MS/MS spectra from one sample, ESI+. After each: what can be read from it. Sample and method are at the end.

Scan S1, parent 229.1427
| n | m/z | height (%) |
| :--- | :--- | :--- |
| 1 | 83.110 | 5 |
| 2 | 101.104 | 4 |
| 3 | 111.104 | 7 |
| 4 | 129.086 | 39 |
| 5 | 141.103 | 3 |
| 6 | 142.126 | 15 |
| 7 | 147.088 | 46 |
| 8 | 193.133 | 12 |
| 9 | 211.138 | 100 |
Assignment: Tentative composition C12H21O4+. This scan alone may not settle the call. Some main peaks are unassigned, so the spectrum may be mixed. RT 282 s.

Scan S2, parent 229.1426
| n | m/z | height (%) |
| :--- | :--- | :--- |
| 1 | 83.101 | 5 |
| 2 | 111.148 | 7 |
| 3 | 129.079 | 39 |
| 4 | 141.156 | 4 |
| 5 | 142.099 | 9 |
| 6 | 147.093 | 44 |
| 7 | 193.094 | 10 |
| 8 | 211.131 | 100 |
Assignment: Tentative composition C12H21O4+. This scan alone may not settle the call. (p = 0.80). RT 323 s.
Assigned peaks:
  211.131: C12H19O3+

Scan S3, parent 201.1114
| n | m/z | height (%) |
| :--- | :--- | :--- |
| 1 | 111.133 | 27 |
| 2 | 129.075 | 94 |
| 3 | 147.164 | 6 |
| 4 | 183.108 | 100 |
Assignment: Tentative composition C10H17O4+. This scan alone may not settle the call. Some main peaks are unassigned, so the spectrum may be mixed. RT 323 s.

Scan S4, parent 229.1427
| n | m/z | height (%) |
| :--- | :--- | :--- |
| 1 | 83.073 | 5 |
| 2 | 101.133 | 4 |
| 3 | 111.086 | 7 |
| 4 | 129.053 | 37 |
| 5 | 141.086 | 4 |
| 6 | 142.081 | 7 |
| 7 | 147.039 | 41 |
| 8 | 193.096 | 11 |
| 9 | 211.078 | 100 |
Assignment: Tentative composition C12H21O4+. This scan alone may not settle the call. Some main peaks are unassigned, so the spectrum may be mixed. RT 361 s.

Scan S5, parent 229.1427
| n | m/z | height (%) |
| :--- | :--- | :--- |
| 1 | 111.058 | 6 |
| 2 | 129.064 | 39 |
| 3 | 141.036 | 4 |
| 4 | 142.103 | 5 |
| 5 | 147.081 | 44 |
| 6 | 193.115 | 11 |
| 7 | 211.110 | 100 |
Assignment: Tentative composition C12H21O4+. This scan alone may not settle the call. Some main peaks are unassigned, so the spectrum may be mixed. RT 396 s.

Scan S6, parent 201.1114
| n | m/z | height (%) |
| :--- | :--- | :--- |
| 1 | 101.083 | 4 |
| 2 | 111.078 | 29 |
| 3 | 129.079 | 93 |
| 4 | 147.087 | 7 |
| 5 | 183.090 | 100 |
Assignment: Tentative composition C10H17O4+. This scan alone may not settle the call. Some main peaks are unassigned, so the spectrum may be mixed. RT 396 s.

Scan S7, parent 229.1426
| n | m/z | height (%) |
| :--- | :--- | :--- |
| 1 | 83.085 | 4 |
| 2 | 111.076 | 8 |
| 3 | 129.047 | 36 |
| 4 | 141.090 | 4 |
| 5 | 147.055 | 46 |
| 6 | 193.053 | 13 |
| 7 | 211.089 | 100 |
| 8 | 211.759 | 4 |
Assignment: The ion is C12H21O4+. This scan alone may not settle the call. Some main peaks are unassigned, so the spectrum may be mixed. RT 422 s.

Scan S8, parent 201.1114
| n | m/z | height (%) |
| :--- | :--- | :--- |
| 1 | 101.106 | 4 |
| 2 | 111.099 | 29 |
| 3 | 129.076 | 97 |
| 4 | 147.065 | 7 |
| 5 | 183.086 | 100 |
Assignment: Tentative composition C10H17O4+. This scan alone may not settle the call. Some main peaks are unassigned, so the spectrum may be mixed. RT 427 s.

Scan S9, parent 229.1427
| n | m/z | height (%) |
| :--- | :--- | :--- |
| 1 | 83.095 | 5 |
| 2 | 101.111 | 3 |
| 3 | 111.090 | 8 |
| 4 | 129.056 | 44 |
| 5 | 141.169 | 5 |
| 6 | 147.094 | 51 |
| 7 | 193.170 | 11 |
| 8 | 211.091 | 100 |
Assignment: Tentative composition C12H21O4+. This scan alone may not settle the call. Some main peaks are unassigned, so the spectrum may be mixed. RT 450 s.

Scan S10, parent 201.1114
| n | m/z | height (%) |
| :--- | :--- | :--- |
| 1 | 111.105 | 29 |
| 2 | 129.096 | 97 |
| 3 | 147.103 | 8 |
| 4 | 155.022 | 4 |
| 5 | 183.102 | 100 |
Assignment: Tentative composition C10H17O4+. This scan alone may not settle the call. Some main peaks are unassigned, so the spectrum may be mixed. RT 450 s.

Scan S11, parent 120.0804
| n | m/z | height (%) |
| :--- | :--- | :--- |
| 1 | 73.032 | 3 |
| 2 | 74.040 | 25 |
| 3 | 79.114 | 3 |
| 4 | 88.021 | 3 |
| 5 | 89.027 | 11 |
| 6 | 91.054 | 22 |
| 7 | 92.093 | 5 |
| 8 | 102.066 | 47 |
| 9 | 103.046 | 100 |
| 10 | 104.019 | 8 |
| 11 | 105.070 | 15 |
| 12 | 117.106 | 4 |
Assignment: Tentative composition C8H10N+. Some main peaks are unassigned, so the spectrum may be mixed. RT 468 s.

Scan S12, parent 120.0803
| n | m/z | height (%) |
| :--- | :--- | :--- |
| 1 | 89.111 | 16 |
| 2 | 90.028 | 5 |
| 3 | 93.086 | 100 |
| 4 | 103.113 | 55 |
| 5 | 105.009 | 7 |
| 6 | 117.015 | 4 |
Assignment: Tentative composition C8H10N+. This scan alone may not settle the call. Some main peaks are unassigned, so the spectrum may be mixed. RT 500 s.

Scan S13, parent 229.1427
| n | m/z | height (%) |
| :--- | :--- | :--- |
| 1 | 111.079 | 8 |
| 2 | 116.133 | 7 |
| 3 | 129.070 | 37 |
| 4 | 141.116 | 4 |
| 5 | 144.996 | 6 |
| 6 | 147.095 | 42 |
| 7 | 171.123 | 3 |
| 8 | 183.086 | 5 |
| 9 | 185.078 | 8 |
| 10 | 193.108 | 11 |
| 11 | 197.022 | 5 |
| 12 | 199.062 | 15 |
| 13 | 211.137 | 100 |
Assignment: Tentative composition C12H21O4+. This scan alone may not settle the call. Some main peaks are unassigned, so the spectrum may be mixed. RT 506 s.

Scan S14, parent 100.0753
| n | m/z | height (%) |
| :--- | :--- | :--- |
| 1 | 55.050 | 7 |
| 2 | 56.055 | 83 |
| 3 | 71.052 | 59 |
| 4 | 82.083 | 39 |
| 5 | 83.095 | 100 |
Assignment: Tentative composition C5H10NO+. Some main peaks are unassigned, so the spectrum may be mixed. RT 516 s.

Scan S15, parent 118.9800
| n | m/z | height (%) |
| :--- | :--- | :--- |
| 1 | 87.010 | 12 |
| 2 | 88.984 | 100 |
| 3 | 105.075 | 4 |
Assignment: Reads as inorganic or metal-containing ion. This scan alone may not settle the call. (p = 0.78). RT 520 s.

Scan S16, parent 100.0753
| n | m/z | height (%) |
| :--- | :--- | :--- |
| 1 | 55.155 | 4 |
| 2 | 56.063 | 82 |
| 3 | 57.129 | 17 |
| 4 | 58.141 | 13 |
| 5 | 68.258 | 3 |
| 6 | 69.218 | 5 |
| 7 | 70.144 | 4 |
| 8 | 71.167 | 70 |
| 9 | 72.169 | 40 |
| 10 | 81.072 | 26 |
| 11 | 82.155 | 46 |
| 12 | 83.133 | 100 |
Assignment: Tentative composition C5H10NO+. Some main peaks are unassigned, so the spectrum may be mixed. RT 520 s.

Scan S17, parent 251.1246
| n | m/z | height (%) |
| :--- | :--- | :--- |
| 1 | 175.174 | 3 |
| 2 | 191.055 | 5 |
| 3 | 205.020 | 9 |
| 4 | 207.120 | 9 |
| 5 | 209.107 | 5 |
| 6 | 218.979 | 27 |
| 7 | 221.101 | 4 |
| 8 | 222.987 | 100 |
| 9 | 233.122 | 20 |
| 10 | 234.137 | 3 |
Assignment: Tentative composition C12H20NaO4+. Another ion of the same compound would help confirm this. Some main peaks are unassigned, so the spectrum may be mixed. RT 521 s.

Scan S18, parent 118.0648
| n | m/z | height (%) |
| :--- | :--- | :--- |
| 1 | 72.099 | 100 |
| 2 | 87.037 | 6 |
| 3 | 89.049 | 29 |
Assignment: Tentative composition C8H8N+. This scan alone may not settle the call. Some main peaks are unassigned, so the spectrum may be mixed. RT 531 s.

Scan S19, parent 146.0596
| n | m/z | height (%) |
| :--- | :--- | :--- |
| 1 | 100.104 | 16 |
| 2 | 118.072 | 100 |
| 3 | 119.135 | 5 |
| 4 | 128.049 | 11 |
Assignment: Tentative composition C9H8NO+. This scan alone may not settle the call. Some main peaks are unassigned, so the spectrum may be mixed. RT 540 s.

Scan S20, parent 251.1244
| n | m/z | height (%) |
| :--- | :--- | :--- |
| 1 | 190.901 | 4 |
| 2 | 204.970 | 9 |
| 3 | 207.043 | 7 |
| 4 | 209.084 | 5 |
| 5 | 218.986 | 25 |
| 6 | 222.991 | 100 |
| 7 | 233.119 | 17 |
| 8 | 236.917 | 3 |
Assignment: The ion is C12H20NaO4+. Another ion of the same compound would help confirm this. Some main peaks are unassigned, so the spectrum may be mixed. RT 542 s.

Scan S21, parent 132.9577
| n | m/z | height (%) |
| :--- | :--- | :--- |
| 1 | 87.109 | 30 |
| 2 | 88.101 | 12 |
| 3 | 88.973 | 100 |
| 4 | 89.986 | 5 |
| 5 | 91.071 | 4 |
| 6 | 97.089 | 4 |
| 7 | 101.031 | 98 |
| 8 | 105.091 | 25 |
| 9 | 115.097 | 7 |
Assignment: Reads as inorganic or metal-containing ion. This scan alone may not settle the call. (p = 0.75). RT 542 s.

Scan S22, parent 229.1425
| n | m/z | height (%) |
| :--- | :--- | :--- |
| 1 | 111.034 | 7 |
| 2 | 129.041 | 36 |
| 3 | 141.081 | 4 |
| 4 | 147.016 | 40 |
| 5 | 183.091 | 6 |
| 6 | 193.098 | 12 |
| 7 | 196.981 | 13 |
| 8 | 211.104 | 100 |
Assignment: Tentative composition C12H21O4+. This scan alone may not settle the call. Some main peaks are unassigned, so the spectrum may be mixed. RT 550 s.

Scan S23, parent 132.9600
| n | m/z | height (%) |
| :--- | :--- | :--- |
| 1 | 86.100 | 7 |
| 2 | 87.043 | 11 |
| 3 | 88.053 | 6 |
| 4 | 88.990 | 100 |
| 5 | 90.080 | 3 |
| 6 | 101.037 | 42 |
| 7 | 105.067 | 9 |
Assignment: Reads as inorganic or metal-containing ion. This scan alone may not settle the call. (p = 0.78). RT 562 s.

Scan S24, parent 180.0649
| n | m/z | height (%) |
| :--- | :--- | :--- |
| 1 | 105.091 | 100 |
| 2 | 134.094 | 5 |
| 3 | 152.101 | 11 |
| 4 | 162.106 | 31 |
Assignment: Tentative composition C9H10NO3+. This scan alone may not settle the call. Some main peaks are unassigned, so the spectrum may be mixed. RT 564 s.

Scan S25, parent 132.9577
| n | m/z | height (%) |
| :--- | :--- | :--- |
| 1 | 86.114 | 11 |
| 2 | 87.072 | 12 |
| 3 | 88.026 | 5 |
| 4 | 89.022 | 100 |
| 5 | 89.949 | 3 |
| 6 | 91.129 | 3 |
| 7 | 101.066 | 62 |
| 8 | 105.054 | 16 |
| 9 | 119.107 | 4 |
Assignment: Reads as inorganic or metal-containing ion. This scan alone may not settle the call. (p = 0.68). RT 568 s.

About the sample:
Organism: Homo sapiens
MS platform: LTQ Orbitrap Velos (Thermo Scientific)
Study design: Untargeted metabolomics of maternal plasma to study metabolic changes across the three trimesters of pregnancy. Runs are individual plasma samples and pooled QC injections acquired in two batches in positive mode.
Material: maternal plasma
Study: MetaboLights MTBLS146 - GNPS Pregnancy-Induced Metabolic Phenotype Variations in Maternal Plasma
